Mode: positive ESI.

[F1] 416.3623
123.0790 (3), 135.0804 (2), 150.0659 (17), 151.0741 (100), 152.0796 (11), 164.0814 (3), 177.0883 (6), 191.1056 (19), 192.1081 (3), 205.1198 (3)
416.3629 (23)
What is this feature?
Formula candidates: C26H46N3O+ (score 0.49, explains 84%). tR 10.8 min.

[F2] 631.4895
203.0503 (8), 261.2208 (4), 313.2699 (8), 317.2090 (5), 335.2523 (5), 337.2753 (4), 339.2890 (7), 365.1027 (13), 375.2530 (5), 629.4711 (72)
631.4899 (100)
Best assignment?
The ion is C37H68NaO6+. tR 10.7 min.

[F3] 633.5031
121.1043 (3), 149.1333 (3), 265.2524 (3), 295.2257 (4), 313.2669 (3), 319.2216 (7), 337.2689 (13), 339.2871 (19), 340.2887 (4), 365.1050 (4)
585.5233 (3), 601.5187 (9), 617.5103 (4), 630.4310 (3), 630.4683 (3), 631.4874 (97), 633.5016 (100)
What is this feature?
Ion formula probably C37H70NaO6+. tR 10.9 min.

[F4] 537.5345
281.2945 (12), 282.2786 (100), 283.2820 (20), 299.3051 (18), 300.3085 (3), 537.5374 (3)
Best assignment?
[M+H]+ of C34H68N2O2; a weak lead is N-[2-(hexadecanoylamino)ethyl]hexadecanamide, CCCCCCCCCCCCCCCC(=O)NCCNC(=O)CCCCCCCCCCCCCCC or something close to it. Likely class: Fatty Acyls. tR 12.0 min.
Peaks: 537.5374 = precursor; 299.3051 = C18H39N2O+; 282.2786 = C18H36NO+; 281.2945 = C18H37N2+
Chance of each structure for C34H68N2O2 [M+H]+: N-[2-(hexadecanoylamino)ethyl]hexadecanamide, CCCCCCCCCCCCCCCC(=O)NCCNC(=O)CCCCCCCCCCCCCCC, p=0.68; something else, p=0.32

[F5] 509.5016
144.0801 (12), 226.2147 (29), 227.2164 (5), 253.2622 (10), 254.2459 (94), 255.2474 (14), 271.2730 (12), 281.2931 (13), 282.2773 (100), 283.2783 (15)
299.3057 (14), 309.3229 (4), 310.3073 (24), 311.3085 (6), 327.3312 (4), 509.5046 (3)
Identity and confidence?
[M+H]+ of C32H64N2O2; a weak lead is N-[2-(tetradecanoylamino)ethyl]hexadecanamide, CCCCCCCCCCCCCCCC(=O)NCCNC(=O)CCCCCCCCCCCCC or something close to it. Likely class: Fatty Acyls. tR 11.2 min.
Peaks: 509.5046 = precursor; 310.3073 = C20H40NO+; 309.3229 = C20H41N2+; 299.3057 = C18H39N2O+; 282.2773 = C18H36NO+; 281.2931 = C18H37N2+; 271.2730 = C16H35N2O+; 254.2459 = C16H32NO+; 253.2622 = C16H33N2+; 226.2147 = C14H28NO+
Chance of each structure for C32H64N2O2 [M+H]+: N-[2-(tetradecanoylamino)ethyl]hexadecanamide, CCCCCCCCCCCCCCCC(=O)NCCNC(=O)CCCCCCCCCCCCC, p=0.50; something else, p=0.50

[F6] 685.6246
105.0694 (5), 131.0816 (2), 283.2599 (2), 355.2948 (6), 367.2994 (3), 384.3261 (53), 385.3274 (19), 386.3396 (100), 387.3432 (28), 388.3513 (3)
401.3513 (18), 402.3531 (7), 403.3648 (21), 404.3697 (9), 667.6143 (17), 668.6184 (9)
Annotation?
Ion formula probably C44H81N2O3+. tR 11.0 min.
Peaks: 667.6143 = C44H79N2O2+ loss of H2O; 403.3648 = C26H47N2O+; 401.3513 = C26H45N2O+; 386.3396 = C26H44NO+; 384.3261 = C26H42NO+; 355.2948 = C20H39N2O3+; 105.0694 = C8H9+
Chance of each structure for C44H80N2O3 [M+H]+: CCCCCCCCCCCCCCCCCC(=O)NCc1cccc(CNC(=O)CCCCCCCCCCC(O)CCCCCC)c1, p=0.26; something else, p=0.74

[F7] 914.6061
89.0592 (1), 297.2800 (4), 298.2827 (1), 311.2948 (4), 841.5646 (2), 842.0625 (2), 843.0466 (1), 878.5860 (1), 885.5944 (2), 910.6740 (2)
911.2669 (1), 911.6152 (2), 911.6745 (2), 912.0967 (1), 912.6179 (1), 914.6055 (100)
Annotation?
Precursor loses 2 H2O to 878.5860. By mass alone: 89.0592 C4H9O2+. tR 12.3 min.

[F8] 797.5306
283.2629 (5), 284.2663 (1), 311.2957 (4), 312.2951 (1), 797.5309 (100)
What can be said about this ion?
Ion formula probably C42H79NaO10P+. This ion alone may not settle the call. tR 12.1 min.
Peaks: 797.5309 = precursor; 311.2957 = C20H39O2+; 283.2629 = C18H35O2+

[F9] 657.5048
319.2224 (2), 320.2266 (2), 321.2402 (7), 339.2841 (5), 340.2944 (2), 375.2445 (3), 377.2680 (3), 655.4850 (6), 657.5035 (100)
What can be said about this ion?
Ion C39H70NaO6+, likely [M+Na]+ of C39H70O6; structure open. tR 11.0 min.
Peaks: 657.5035 = precursor; 339.2841 = C19H40NaO3+; 319.2224 = C18H32NaO3+

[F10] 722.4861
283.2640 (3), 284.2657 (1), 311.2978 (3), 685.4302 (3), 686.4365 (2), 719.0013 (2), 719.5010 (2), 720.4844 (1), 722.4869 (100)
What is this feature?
Ion formula probably C39H71NaO8P+. The selected precursor is its M+1 isotope peak. tR 12.5 min.

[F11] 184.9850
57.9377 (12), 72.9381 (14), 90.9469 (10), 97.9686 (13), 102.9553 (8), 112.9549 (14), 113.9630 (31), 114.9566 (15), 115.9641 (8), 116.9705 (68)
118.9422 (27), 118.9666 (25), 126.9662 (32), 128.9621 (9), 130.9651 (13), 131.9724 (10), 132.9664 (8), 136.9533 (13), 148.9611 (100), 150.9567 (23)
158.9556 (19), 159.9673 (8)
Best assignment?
Reads as inorganic or metal-containing ion. tR 13.3 min.

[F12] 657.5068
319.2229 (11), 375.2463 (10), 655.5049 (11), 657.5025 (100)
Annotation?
Ion formula probably C39H70NaO6+. tR 11.2 min.
Peaks: 657.5025 = precursor; 375.2463 = C21H36NaO4+; 319.2229 = C18H32NaO3+

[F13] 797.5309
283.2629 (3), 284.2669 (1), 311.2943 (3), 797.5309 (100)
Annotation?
Ion formula probably C42H79NaO10P+. This ion alone may not settle the call. tR 12.2 min.
Peaks: 797.5309 = precursor; 311.2943 = C20H39O2+; 283.2629 = C18H35O2+

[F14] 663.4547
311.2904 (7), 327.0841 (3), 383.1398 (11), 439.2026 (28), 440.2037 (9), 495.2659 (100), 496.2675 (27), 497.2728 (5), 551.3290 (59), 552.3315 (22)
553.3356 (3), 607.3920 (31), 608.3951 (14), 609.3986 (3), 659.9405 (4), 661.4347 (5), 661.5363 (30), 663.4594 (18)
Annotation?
Ion formula probably C42H64O4P+. This scan alone may not settle the call. tR 11.8 min.
Peaks: 663.4594 = precursor; 607.3920 = C38H56O4P+ loss of C4H8; 551.3290 = C34H48O4P+; 495.2659 = C30H40O4P+; 439.2026 = C26H32O4P+; 383.1398 = C22H24O4P+

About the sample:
Source given for the study: food metagenome
Mass spectrometer: maXis
Study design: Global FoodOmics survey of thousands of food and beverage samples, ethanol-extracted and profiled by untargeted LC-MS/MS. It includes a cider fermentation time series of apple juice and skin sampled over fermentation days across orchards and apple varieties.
Material: food
Method: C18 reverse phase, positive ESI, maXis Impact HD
Extract: ethanol-water
Title: GFOP - Food - Plate1-26;28
Keywords: Food, Global FoodOmics, GFOP, Beverage
